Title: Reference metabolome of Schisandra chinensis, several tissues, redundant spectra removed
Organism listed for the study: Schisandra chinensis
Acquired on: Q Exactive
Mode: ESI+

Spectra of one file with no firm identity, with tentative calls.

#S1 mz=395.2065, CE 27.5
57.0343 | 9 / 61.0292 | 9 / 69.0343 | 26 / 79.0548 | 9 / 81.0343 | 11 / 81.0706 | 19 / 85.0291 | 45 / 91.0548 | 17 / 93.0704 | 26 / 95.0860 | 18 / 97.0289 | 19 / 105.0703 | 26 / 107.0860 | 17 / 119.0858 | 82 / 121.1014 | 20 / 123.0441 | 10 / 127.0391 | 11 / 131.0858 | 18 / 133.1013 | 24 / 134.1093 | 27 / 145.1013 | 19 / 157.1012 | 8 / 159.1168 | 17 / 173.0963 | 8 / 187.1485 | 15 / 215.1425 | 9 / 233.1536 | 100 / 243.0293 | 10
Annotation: C21H31O7+; most likely C21H30O7 as [M+H]+. No structure assigned. (p = 0.85).
Assigned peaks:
57.0343 = C3H5O+
61.0292 = C2H5O2+
69.0343 = C4H5O+
79.0548 = C6H7+
81.0343 = C5H5O+
81.0706 = C6H9+
85.0291 = C4H5O2+
91.0548 = C7H7+
93.0704 = C7H9+
95.0860 = C7H11+
97.0289 = C5H5O2+
105.0703 = C8H9+
107.0860 = C8H11+
119.0858 = C9H11+
121.1014 = C9H13+
123.0441 = C7H7O2+
127.0391 = C6H7O3+
131.0858 = C10H11+
133.1013 = C10H13+
134.1093 = C10H14+•
145.1013 = C11H13+
157.1012 = C12H13+
159.1168 = C12H15+
173.0963 = C12H13O+
187.1485 = C14H19+
215.1425 = C15H19O+
233.1536 = C15H21O2+

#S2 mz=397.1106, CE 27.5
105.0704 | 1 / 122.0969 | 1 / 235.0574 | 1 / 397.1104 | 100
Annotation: Ion formula probably C16H22NaO10+. (p = 0.60).
Assigned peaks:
105.0704 = C8H9+
235.0574 = C10H12NaO5+
397.1104 = C16H22NaO10+ (precursor)
Chance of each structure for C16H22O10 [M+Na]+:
Geniposidic acid, O=C(O)C1=COC(OC2OC(CO)C(O)C(O)C2O)C2C(CO)=CCC12 (0.36)
something else (0.64)

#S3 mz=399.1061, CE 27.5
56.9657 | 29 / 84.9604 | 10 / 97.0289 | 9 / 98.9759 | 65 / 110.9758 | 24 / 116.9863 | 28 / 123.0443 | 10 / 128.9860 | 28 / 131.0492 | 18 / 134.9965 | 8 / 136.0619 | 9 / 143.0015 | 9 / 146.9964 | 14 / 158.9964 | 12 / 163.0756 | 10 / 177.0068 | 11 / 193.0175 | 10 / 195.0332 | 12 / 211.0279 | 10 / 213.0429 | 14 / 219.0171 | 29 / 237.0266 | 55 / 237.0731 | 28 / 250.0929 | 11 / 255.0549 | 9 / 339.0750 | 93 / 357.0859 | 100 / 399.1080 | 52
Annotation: Low-mass fragments fit 136.0619 C5H6N5+, 123.0443 C7H7O2+, 97.0289 C5H5O2+.

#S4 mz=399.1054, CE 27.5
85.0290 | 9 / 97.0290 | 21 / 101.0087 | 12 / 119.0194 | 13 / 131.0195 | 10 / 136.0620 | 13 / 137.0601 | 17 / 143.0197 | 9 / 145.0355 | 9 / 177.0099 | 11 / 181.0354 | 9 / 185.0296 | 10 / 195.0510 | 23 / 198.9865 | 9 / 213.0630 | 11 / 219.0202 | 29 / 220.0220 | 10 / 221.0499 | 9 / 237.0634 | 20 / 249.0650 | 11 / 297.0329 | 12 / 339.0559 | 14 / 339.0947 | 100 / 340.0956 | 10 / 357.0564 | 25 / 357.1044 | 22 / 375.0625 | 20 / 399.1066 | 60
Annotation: Low-mass fragments fit 137.0601 C8H9O2+, 136.0620 C5H6N5+, 97.0290 C5H5O2+, 85.0290 C4H5O2+.

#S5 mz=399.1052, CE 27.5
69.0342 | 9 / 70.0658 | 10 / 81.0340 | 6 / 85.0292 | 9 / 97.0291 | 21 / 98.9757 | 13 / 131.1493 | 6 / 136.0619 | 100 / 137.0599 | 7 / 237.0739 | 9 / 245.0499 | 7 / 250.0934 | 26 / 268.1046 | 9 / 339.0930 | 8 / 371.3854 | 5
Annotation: Low-mass fragments fit 136.0619 C5H6N5+, 97.0291 C5H5O2+, 81.0340 C5H5O+. Often a marker: 136.0619 (protonated adenine); isomers are possible.

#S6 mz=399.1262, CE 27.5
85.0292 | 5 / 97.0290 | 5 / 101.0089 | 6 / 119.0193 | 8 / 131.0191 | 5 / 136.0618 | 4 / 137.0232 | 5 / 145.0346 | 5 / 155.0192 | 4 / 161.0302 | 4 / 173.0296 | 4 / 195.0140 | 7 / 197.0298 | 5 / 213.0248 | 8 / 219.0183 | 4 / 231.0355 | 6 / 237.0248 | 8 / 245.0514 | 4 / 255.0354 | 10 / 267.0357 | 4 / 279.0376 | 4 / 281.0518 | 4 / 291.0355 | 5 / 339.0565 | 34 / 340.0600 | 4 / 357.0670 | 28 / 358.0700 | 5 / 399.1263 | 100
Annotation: Low-mass fragments fit 137.0232 C7H5O3+, 136.0618 C5H6N5+, 97.0290 C5H5O2+.

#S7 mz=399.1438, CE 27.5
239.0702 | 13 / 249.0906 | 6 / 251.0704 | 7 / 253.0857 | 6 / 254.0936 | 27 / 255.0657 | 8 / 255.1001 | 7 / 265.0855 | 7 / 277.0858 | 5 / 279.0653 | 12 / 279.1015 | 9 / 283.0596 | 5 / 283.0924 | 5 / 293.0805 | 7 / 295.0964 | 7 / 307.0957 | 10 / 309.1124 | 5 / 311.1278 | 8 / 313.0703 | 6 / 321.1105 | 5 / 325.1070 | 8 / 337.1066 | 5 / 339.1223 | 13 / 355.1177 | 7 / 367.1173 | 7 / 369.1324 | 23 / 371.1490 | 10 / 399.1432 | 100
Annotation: C22H23O7+; most likely C22H22O7 as [M+H]+. No structure assigned. (p = 0.79).
Assigned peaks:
239.0702 = C15H11O3+
249.0906 = C17H13O2+
251.0704 = C16H11O3+
253.0857 = C16H13O3+
254.0936 = C16H14O3+•
255.0657 = C15H11O4+
265.0855 = C17H13O3+
277.0858 = C18H13O3+
279.0653 = C17H11O4+
279.1015 = C18H15O3+
293.0805 = C18H13O4+
295.0964 = C18H15O4+
309.1124 = C19H17O4+
311.1278 = C19H19O4+
313.0703 = C17H13O6+
325.1070 = C19H17O5+
337.1066 = C20H17O5+
339.1223 = C20H19O5+
355.1177 = C20H19O6+
367.1173 = C21H19O6+
371.1490 = C21H23O6+
399.1432 = C22H23O7+ (precursor)

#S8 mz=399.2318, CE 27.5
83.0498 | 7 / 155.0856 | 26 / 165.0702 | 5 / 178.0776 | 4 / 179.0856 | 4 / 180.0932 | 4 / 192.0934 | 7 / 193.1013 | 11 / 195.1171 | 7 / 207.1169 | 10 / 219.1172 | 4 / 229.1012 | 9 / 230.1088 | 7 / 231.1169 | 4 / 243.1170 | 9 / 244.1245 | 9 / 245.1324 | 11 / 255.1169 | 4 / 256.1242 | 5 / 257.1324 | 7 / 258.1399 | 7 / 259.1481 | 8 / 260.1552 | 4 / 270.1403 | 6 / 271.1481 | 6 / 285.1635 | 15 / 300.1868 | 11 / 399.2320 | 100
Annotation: Tentative formulas, best first: C28H31O2+, score 0.87. If C28H31O2+: fragment formulas: 285.1635 C22H21+, 271.1481 C21H19+, 259.1481 C20H19+, 257.1324 C20H17+, 255.1169 C20H15+, 245.1324 C19H17+, 243.1170 C19H15+, 231.1169 C18H15+, 229.1012 C18H13+, 219.1172 C17H15+, 207.1169 C16H15+, 195.1171 C15H15+, 193.1013 C15H13+, 179.0856 C14H11+, 165.0702 C13H9+, 155.0856 C12H11+, 83.0498 C5H7O+.

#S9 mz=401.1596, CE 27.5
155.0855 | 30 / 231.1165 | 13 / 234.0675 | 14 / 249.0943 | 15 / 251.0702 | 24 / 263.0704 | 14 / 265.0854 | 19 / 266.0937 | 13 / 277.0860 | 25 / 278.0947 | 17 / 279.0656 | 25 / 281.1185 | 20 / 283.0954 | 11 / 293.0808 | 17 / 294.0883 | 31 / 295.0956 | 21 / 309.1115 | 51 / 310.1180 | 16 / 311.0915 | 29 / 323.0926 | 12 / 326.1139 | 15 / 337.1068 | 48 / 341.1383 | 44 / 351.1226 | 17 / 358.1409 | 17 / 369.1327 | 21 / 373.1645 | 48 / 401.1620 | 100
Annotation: C22H25O7+; most likely C22H24O7 as [M+H]+. No structure assigned. (p = 0.84).
Assigned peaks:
155.0855 = C12H11+
231.1165 = C18H15+
234.0675 = C16H10O2+•
251.0702 = C16H11O3+
265.0854 = C17H13O3+
266.0937 = C17H14O3+•
278.0947 = C18H14O3+•
281.1185 = C18H17O3+
294.0883 = C18H14O4+•
311.0915 = C18H15O5+
323.0926 = C19H15O5+
337.1068 = C20H17O5+
341.1383 = C20H21O5+
351.1226 = C21H19O5+
358.1409 = C20H22O6+•
369.1327 = C21H21O6+
373.1645 = C21H25O6+
401.1620 = C22H25O7+ (precursor)

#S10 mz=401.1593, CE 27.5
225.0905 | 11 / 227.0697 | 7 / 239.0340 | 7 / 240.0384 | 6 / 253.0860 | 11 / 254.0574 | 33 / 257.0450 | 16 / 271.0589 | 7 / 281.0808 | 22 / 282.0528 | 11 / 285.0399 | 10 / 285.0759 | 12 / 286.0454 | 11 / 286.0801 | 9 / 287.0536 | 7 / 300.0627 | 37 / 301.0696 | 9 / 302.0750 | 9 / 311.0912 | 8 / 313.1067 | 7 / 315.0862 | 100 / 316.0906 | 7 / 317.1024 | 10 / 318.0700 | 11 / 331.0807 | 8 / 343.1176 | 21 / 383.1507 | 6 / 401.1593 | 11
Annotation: C22H25O7+; most likely C22H24O7 as [M+H]+. No structure assigned. (p = 0.89).
Assigned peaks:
225.0905 = C15H13O2+
227.0697 = C14H11O3+
253.0860 = C16H13O3+
254.0574 = C15H10O4+•
257.0450 = C14H9O5+
281.0808 = C17H13O4+
282.0528 = C16H10O5+•
285.0399 = C15H9O6+
285.0759 = C16H13O5+
300.0627 = C16H12O6+•
311.0912 = C18H15O5+
313.1067 = C18H17O5+
315.0862 = C17H15O6+
317.1024 = C17H17O6+
343.1176 = C19H19O6+
383.1507 = C22H23O6+
401.1593 = C22H25O7+ (precursor)

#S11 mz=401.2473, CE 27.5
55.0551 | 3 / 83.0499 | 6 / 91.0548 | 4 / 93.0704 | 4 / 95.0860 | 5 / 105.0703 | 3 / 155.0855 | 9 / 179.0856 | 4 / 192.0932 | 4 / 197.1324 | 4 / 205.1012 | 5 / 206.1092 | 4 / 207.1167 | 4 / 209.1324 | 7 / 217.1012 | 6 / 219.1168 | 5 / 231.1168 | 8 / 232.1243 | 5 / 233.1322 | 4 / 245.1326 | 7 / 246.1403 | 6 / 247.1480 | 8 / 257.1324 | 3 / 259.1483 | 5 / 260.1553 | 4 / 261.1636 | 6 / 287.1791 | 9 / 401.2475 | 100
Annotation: Ion formula probably C28H33O2+. (p = 0.81).
Assigned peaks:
55.0551 = C4H7+
83.0499 = C5H7O+
91.0548 = C7H7+
93.0704 = C7H9+
95.0860 = C7H11+
105.0703 = C8H9+
155.0855 = C12H11+
179.0856 = C14H11+
192.0932 = C15H12+•
197.1324 = C15H17+
205.1012 = C16H13+
206.1092 = C16H14+•
207.1167 = C16H15+
209.1324 = C16H17+
217.1012 = C17H13+
219.1168 = C17H15+
231.1168 = C18H15+
232.1243 = C18H16+•
233.1322 = C18H17+
245.1326 = C19H17+
246.1403 = C19H18+•
247.1480 = C19H19+
257.1324 = C20H17+
259.1483 = C20H19+
261.1636 = C20H21+
287.1791 = C22H23+
401.2475 = C28H33O2+ (precursor)

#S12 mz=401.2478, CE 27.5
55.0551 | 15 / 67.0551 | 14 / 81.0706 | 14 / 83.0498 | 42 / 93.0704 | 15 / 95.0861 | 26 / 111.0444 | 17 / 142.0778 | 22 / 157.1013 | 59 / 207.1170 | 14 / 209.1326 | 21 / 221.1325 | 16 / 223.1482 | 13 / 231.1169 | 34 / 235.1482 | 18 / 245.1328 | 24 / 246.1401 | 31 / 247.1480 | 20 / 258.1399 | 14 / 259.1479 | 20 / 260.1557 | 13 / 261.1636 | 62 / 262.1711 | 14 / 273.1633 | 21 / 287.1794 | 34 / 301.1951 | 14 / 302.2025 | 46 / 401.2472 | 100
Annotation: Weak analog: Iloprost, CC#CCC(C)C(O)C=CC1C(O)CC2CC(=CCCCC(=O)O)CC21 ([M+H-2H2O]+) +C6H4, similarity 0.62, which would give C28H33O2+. Tentative formulas, best first: C28H33O2+, score 0.86. If C28H33O2+: assigned ions: 301.1951 C23H25+, 287.1794 C22H23+, 273.1633 C21H21+, 261.1636 C20H21+, 259.1479 C20H19+, 247.1480 C19H19+, 245.1328 C19H17+, 235.1482 C18H19+, 231.1169 C18H15+, 223.1482 C17H19+, 221.1325 C17H17+, 209.1326 C16H17+, 207.1170 C16H15+, 157.1013 C12H13+, 111.0444 C6H7O2+, 95.0861 C7H11+, 93.0704 C7H9+, 83.0498 C5H7O+, 81.0706 C6H9+, 67.0551 C5H7+, 55.0551 C4H7+.

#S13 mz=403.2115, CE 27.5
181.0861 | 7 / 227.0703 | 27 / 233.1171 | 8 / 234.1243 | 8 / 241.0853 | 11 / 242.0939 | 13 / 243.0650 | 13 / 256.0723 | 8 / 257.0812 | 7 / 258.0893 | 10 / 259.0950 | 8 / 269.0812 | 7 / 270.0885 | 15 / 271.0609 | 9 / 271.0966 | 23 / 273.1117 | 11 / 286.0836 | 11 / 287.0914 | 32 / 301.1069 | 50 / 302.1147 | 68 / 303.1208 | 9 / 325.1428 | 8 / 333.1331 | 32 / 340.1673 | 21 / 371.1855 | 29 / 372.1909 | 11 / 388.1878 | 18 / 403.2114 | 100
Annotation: Tentatively Schisanhenol, COc1cc2c(c(O)c1OC)-c1c(cc(OC)c(OC)c1OC)CC(C)C(C)C2 (C23H30O6, [M+H]+). (p = 0.67).
Assigned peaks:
181.0861 = C10H13O3+
227.0703 = C14H11O3+
233.1171 = C14H17O3+
242.0939 = C15H14O3+•
243.0650 = C14H11O4+
257.0812 = C15H13O4+
258.0893 = C15H14O4+•
270.0885 = C16H14O4+•
271.0966 = C16H15O4+
273.1117 = C16H17O4+
286.0836 = C16H14O5+•
287.0914 = C16H15O5+
301.1069 = C17H17O5+
302.1147 = C17H18O5+•
333.1331 = C18H21O6+
340.1673 = C21H24O4+•
371.1855 = C22H27O5+
388.1878 = C22H28O6+•
403.2114 = C23H31O6+ (precursor)
Chance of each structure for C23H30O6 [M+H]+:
Schisanhenol, COc1cc2c(c(O)c1OC)-c1c(cc(OC)c(OC)c1OC)CC(C)C(C)C2 (0.67)
Gomisin K2, (+)-, COc1cc2c(c(OC)c1OC)-c1c(cc(O)c(OC)c1OC)CC(C)C(C)C2 (0.13)
something else (0.20)

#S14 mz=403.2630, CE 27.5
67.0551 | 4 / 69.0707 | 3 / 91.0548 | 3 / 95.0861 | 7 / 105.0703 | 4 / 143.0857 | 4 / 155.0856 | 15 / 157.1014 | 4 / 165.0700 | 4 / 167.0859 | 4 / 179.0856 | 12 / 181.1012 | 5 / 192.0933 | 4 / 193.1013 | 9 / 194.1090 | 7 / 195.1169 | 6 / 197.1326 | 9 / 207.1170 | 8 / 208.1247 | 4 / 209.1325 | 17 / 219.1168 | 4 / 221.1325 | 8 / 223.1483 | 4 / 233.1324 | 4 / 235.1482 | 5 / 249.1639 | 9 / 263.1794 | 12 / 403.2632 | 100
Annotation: Tentative formulas, best first: C28H35O2+, score 0.90. If C28H35O2+: fragments: 263.1794 C20H23+, 249.1639 C19H21+, 235.1482 C18H19+, 233.1324 C18H17+, 223.1483 C17H19+, 221.1325 C17H17+, 219.1168 C17H15+, 209.1325 C16H17+, 207.1170 C16H15+, 197.1326 C15H17+, 195.1169 C15H15+, 193.1013 C15H13+, 181.1012 C14H13+, 179.0856 C14H11+, 167.0859 C13H11+, 165.0700 C13H9+, 157.1014 C12H13+, 155.0856 C12H11+, 143.0857 C11H11+, 105.0703 C8H9+, 95.0861 C7H11+, 91.0548 C7H7+, 69.0707 C5H9+, 67.0551 C5H7+.

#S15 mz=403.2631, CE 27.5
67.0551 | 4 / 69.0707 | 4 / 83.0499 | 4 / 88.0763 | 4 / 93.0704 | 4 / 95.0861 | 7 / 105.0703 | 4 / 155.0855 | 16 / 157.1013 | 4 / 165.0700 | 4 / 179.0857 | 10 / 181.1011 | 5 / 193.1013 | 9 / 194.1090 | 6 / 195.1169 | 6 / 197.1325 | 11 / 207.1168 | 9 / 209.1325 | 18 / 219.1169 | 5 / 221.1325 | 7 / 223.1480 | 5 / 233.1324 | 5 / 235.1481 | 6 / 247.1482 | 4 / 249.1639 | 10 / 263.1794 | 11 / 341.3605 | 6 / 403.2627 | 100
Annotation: Tentative formulas, best first: C20H39N2O4S+, score 0.09. Low-mass fragments fit 157.1013 C12H13+, 155.0855 C12H11+, 105.0703 C8H9+, 95.0861 C7H11+, 93.0704 C7H9+, 88.0763 C4H10NO+.
